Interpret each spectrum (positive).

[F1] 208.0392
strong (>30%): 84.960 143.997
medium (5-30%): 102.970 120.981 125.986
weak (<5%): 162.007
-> Reads as calcium adduct ion (CaC7H10N3O2+). RT 4.0 min.

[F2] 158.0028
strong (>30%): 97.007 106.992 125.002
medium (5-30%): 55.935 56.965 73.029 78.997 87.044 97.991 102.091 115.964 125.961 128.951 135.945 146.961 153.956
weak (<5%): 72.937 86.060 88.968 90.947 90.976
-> No annotation. RT 4.0 min.

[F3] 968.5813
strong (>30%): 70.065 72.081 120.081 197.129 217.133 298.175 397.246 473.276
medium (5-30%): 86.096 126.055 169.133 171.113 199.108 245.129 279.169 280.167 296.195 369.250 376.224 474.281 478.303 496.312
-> Peaks explained: 298.175 C14H24N3O4+, 217.133 C13H17N2O+, 197.129 C10H17N2O2+, 120.081 C8H10N+, 72.081 C4H10N+, 70.065 C4H8N+. [M+H]+ of C49H77N9O11; a weak lead is CC(C)CC(NC(=O)C(Cc1ccccc1)NC(=O)C1CCCN1C(=O)C1CCCN1C(=O)C(NC(=O)C(NC(=O)C(NC(=O)C1CCCN1C(=O)C(N)C(C)O)C(C)C)C(C)C)C(C)C)C(=O)O or something close to it. Class: Polypeptides. RT 4.0 min.
Candidates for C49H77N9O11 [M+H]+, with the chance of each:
- CC(C)CC(NC(=O)C(Cc1ccccc1)NC(=O)C1CCCN1C(=O)C1CCCN1C(=O)C(NC(=O)C(NC(=O)C(NC(=O)C1CCCN1C(=O)C(N)C(C)O)C(C)C)C(C)C)C(C)C)C(=O)O: 0.29
- something else: 0.71

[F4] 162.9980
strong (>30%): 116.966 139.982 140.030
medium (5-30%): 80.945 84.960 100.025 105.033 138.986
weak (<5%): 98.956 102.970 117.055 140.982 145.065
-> Likely inorganic or metal-containing ion. RT 4.1 min.

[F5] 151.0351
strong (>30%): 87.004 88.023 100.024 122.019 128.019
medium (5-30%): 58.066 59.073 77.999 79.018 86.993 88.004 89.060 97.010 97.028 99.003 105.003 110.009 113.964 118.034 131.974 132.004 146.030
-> Reads as magnesium adduct ion (MgC5H7N2O2+). RT 4.1 min.

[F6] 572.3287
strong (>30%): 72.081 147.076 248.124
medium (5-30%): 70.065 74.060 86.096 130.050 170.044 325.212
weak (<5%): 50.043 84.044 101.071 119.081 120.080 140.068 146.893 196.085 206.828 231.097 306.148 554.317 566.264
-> Fragments with one fitting formula: 147.076 C5H11N2O3+, 130.050 C5H8NO3+, 86.096 C5H12N+, 74.060 C3H8NO+, 72.081 C4H10N+, 70.065 C4H8N+. Commonly read as 86.096 (leucine or isoleucine immonium), though other structures fit. Tentative formulas, best first: C26H46N5O9+ (89% of fragment height). RT 4.1 min.

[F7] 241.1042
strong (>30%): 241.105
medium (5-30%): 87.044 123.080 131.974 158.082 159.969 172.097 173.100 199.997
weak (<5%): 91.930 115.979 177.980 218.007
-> Fragments with one fitting formula: 172.097 C8H14NO3+, 87.044 C4H7O2+. RT 4.2 min.

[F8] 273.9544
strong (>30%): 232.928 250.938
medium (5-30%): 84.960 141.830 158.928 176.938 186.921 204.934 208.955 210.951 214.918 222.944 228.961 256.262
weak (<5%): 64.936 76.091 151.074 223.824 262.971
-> Likely inorganic or metal-containing ion. RT 4.2 min.

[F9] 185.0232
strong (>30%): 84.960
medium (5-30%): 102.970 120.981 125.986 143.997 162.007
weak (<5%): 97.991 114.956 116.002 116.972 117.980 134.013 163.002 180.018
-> Reads as calcium adduct ion (CaC5H9N2O3+). RT 4.2 min.

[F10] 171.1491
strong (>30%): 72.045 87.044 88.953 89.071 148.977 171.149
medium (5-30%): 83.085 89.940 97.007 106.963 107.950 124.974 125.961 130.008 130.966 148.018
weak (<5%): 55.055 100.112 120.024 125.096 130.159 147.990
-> Peaks explained: 89.071 C3H9N2O+, 83.085 C6H11+, 72.045 C3H6NO+, 55.055 C4H7+. Likely formula C9H18N2O ([M+H]+, ion C9H19N2O+). Much of the strong signal is not assigned to this ion. RT 4.2 min.

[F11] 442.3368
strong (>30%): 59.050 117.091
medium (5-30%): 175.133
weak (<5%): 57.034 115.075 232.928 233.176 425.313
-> Assigned ions: 233.176 C12H25O4+, 175.133 C9H19O3+, 117.091 C6H13O2+, 59.050 C3H7O+, 57.034 C3H5O+. [M+NH4]+ of C21H44O8, probably PPG (7), CC(O)COC(C)COC(C)COC(C)COC(C)COC(C)COC(C)CO. Class: Organooxygen compounds. RT 4.2 min.
Candidates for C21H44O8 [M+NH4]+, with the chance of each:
- PPG (7), CC(O)COC(C)COC(C)COC(C)COC(C)COC(C)COC(C)CO: 0.86
- CC(O)COCC(C)OCC(C)OCC(C)OCC(C)OCC(C)OCC(C)O: 0.03
- something else: 0.11

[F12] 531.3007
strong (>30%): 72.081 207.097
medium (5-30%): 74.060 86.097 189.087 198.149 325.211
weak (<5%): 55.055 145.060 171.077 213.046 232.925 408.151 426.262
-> Fragments with one fitting formula: 86.097 C5H12N+, 74.060 C3H8NO+, 72.081 C4H10N+. RT 4.2 min.

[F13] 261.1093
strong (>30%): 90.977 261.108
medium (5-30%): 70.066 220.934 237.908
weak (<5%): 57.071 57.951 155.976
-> Likely inorganic or metal-containing ion. RT 4.2 min.

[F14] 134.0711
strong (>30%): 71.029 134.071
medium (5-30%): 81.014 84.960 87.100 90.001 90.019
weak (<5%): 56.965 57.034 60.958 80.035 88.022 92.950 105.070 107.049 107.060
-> Precursor loses HCN to 107.060. Tentative composition C7H8N3+. The call may need more than this one scan. RT 4.2 min.

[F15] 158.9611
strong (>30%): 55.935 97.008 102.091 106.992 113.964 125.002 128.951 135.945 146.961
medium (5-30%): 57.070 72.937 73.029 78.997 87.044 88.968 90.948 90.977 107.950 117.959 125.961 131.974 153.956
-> Likely inorganic or metal-containing ion. RT 4.3 min.

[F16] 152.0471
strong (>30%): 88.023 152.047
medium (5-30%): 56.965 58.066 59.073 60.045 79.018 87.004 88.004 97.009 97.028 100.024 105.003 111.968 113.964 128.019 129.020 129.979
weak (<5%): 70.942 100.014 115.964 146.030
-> Fragments with one fitting formula: 97.028 C5H5O2+, 79.018 C5H3O+, 60.045 C2H6NO+, 58.066 C3H8N+. RT 4.3 min.

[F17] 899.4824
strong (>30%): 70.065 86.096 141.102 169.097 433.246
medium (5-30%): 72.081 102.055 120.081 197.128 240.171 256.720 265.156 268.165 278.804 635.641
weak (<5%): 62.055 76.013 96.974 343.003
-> Fragments with one fitting formula: 141.102 C7H13N2O+, 120.081 C8H10N+, 102.055 C4H8NO2+, 86.096 C5H12N+, 72.081 C4H10N+, 70.065 C4H8N+. Commonly read as 86.096 (leucine or isoleucine immonium), 70.065 (proline immonium), though other structures fit. RT 4.3 min.

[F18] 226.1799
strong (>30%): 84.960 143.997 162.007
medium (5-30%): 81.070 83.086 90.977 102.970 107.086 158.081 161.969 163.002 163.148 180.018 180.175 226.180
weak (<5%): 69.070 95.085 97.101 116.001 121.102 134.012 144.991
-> Precursor loses CH2O2 to 180.175. Assigned ions: 180.175 C12H22N+, 163.148 C12H19+. Tentative composition C13H24NO2+. Much of the strong signal is not assigned to this ion. RT 4.3 min.

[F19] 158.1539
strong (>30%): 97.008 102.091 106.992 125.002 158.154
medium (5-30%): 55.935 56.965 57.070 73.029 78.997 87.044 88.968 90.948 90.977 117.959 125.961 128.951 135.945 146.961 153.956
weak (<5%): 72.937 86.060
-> Precursor loses C4H8 to 102.091. Fragment formulas: 102.091 C5H12NO+, 86.060 C4H8NO+, 57.070 C4H9+. Tentative composition C9H20NO+. Much of the strong signal is not assigned to this ion. RT 4.3 min.

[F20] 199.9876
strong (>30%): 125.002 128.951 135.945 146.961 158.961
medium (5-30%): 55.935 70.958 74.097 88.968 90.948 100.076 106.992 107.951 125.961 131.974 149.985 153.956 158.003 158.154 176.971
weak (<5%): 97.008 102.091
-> Reads as iron adduct ion (FeC5H8N2O3+). RT 4.3 min.

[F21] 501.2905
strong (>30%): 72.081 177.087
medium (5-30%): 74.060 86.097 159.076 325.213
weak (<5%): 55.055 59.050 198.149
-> Fragments with one fitting formula: 159.076 C6H11N2O3+, 86.097 C5H12N+, 74.060 C3H8NO+, 72.081 C4H10N+. Tentative formulas, best first: C23H41N4O8+ (93% of fragment height). RT 4.3 min.

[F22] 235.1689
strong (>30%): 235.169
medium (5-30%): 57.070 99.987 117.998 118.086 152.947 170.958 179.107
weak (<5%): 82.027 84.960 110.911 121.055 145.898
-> Precursor loses C4H8 to 179.107. The ion is C15H23O2+. This scan alone may not settle the call. RT 4.3 min.

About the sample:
Species named by the depositors: Homo sapiens
MS platform: Q Exactive
Preparation in this study: Thermo Q Exactive, C18 reversed-phase UHPLC, positive polarity data-dependent LC-MS/MS.
Study design: Commercial baby formula products were profiled by untargeted LC-MS/MS as part of a food metabolomics project. The design is a small set of different formula products plus a solvent blank, without replicates.
Run details: method: C18 RP-UHPLC, positive mode, Q Exactive; product: Abbott Total Comfort; material: baby formula
Dataset: FOOD Project - Baby Formula
Keywords: metabolomics, gnps, food, baby formula
